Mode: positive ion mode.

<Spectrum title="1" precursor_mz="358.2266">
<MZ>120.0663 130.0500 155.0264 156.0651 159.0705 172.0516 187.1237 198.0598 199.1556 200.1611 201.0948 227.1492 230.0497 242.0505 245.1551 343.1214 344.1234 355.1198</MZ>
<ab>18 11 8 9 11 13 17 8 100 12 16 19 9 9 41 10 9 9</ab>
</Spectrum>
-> By mass alone: 130.0500 C5H8NO3+. Formula: undetermined. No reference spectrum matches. Elutes at 169 s.

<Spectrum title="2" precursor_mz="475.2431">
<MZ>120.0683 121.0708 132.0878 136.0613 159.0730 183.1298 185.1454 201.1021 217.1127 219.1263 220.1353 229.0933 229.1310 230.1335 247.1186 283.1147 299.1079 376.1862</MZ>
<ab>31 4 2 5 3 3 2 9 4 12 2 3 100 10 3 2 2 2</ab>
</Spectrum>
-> Best ion formula, uncertain: C24H30F3N6O+. Confidence 0.59. Elutes at 171 s.
Peaks:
- 201.1021 = C12H13N2O+

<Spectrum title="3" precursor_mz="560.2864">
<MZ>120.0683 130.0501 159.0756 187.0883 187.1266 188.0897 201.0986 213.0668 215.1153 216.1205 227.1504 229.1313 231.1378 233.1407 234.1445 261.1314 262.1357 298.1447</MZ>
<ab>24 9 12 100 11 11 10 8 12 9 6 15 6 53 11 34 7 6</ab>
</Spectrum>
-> By mass alone: 159.0756 C6H11N2O3+, 130.0501 C5H8NO3+. Formula: undetermined. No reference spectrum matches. Elutes at 172 s.

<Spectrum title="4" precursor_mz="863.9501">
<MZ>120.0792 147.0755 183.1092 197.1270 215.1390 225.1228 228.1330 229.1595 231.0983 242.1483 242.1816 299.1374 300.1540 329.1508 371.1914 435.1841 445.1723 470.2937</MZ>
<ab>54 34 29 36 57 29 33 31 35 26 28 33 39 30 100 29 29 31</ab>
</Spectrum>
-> By mass alone: 147.0755 C5H11N2O3+. Formula: undetermined. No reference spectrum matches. Elutes at 190 s.

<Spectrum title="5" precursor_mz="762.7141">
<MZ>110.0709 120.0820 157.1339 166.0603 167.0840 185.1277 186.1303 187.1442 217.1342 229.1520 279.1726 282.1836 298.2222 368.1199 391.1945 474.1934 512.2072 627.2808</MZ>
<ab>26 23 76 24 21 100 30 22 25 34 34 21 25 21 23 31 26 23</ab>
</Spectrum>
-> By mass alone: 157.1339 C8H17N2O+. Formula: undetermined. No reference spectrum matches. Elutes at 195 s.

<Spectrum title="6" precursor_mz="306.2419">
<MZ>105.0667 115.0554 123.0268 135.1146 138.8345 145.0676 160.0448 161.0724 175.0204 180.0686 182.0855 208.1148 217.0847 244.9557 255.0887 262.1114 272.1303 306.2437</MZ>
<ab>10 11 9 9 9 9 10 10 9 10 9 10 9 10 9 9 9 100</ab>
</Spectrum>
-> Best ion formula, uncertain: C19H32NO2+. Elutes at 207 s.

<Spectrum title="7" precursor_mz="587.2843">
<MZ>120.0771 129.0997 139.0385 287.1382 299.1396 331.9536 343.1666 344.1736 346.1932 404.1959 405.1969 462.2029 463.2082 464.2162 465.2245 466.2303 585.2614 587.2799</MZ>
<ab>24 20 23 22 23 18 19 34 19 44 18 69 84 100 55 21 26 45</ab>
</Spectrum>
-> Best ion formula, uncertain: C33H39N4O6+. Confidence 0.52. Elutes at 210 s.
Peaks:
- 120.0771 = C3H10N3O2+
- 139.0385 = C7H7O3+
- 287.1382 = C16H19N2O3+
- 299.1396 = C17H19N2O3+
- 344.1736 = C22H22N3O+
- 346.1932 = C24H26O2+•
- 404.1959 = C24H26N3O3+
- 463.2082 = C28H31O6+
- 464.2162 = C26H30N3O5+
- 587.2799 = C33H39N4O6+ (precursor)

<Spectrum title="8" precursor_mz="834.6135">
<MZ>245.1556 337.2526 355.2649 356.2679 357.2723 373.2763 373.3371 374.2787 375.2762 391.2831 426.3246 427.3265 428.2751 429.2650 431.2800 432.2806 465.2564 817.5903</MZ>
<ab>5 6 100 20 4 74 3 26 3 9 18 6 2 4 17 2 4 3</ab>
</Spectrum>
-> The ion is C48H84NO10+. Class: Steroids and steroid derivatives. Confidence 0.97. Elutes at 251 s.
Peaks:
- 337.2526 = C24H33O+
- 373.2763 = C27H35N+•
- 391.2831 = C24H39O4+
- 426.3246 = C32H42+•

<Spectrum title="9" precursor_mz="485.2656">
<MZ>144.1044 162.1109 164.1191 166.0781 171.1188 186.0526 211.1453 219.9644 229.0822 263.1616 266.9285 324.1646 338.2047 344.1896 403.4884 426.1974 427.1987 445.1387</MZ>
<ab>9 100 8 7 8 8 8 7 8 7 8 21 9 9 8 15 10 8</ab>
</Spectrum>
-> Formula: undetermined. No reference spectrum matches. Elutes at 269 s.

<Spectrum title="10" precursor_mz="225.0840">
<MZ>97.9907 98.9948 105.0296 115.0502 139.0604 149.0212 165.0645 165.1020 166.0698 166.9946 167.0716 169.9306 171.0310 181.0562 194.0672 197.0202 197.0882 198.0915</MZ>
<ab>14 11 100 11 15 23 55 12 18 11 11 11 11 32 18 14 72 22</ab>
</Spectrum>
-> Mass differences fit CO to 197.0882. Formula: undetermined. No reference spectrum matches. Elutes at 309 s.

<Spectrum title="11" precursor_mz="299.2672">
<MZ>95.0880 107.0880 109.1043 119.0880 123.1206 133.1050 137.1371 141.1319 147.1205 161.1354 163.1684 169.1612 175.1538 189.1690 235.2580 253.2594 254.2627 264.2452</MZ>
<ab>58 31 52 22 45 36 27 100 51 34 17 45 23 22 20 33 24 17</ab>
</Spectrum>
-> Formula: undetermined. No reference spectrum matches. Elutes at 484 s.

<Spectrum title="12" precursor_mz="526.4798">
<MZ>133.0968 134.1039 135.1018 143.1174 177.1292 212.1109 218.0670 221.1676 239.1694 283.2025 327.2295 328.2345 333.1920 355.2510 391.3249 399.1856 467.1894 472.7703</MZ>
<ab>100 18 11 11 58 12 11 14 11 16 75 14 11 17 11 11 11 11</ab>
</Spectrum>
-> By mass alone: 135.1018 C6H15O3+. Formula: undetermined. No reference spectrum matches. Elutes at 495 s.

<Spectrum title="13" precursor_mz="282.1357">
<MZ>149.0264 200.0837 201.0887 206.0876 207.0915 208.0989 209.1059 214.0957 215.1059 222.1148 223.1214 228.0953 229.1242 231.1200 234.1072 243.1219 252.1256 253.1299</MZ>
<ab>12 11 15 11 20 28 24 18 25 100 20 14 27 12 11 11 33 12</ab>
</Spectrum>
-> Mass differences fit CH2O to 252.1256, C2H4O2 to 222.1148. Formula: undetermined. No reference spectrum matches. Elutes at 548 s.

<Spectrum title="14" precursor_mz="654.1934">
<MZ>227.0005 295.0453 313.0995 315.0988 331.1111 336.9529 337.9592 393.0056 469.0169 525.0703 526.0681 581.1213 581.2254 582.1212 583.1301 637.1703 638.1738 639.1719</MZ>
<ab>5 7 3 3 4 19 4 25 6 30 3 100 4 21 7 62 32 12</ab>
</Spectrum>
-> Ranked ion formulas (unconfirmed): C28H36N3O13S+ (score 0.08, explains 95%). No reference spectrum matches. Elutes at 612 s.

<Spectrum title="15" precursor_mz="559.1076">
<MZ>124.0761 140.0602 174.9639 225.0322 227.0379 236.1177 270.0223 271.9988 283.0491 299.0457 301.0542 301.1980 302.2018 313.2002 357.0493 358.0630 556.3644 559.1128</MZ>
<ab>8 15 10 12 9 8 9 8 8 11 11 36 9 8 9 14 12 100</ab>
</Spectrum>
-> By mass alone: 124.0761 C7H10NO+. Formula: undetermined. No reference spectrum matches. Elutes at 625 s.

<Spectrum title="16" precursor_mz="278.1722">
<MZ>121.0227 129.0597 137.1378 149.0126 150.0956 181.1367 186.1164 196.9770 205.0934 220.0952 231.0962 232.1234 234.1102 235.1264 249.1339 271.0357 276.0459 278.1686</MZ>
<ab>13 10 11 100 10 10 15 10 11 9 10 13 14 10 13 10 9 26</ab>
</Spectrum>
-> Formula: undetermined. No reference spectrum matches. Elutes at 754 s.

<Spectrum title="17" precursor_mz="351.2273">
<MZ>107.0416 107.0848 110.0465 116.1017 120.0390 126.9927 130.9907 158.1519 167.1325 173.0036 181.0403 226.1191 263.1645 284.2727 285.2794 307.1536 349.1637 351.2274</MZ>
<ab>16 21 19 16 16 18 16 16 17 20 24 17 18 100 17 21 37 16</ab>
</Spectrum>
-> By mass alone: 107.0848 C8H11+. Formula: undetermined. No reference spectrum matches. Elutes at 760 s.

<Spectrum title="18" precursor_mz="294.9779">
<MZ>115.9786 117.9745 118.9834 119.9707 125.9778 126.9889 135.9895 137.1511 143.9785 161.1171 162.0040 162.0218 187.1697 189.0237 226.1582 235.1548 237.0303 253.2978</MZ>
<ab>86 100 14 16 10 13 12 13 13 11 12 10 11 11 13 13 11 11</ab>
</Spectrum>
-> Ranked ion formulas (unconfirmed): C8H8ClN2O6S+ (score 0.09, explains 58%). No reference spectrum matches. Elutes at 821 s.

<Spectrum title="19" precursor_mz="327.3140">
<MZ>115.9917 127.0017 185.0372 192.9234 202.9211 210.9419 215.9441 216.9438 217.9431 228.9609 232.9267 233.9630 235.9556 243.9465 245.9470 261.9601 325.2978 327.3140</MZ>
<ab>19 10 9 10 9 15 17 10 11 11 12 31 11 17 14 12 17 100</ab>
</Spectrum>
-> By mass alone: 127.0017 C5H3O4+. Formula: undetermined. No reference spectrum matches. Elutes at 875 s.

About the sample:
Species: Homo sapiens
MS platform: maXis
Preparation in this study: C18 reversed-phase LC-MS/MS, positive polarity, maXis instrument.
Clinical group: inflammatory bowel disease
Method: C18 LC-MS/MS, positive mode, maXis
Material: stool
Project: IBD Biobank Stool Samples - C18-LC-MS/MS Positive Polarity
Keywords: Human, IBD, Stool
